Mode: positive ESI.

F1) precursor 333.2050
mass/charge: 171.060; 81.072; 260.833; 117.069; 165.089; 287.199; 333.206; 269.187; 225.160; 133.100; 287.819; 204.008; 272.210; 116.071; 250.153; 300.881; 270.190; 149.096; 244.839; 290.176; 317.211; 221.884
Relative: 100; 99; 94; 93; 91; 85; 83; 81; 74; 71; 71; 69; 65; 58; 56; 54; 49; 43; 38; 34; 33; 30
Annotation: Tentative composition C20H29O4+. This scan alone may not settle the call. Much of the strong signal is not assigned to this ion. tR 5.4 min.

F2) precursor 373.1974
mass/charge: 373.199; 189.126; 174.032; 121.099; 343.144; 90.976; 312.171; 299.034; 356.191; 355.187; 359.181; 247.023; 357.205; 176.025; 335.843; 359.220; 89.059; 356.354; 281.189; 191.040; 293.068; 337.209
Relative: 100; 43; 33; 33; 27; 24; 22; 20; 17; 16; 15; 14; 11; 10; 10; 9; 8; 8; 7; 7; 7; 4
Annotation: Tentative composition C20H30NaO5+. This scan alone may not settle the call. tR 5.4 min.

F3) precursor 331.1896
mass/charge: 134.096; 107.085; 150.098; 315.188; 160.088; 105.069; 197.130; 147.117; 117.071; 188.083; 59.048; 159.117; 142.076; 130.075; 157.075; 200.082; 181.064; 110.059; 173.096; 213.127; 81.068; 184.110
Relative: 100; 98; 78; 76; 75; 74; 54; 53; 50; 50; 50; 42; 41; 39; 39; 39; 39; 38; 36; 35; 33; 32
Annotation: Ion C20H27O4+, likely [M+H]+ of C20H26O4; structure open. tR 5.4 min.

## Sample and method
Organism or sample type: Tolypocladium inflatum
Instrument: 6545 Q-TOF LC/MS
Preparation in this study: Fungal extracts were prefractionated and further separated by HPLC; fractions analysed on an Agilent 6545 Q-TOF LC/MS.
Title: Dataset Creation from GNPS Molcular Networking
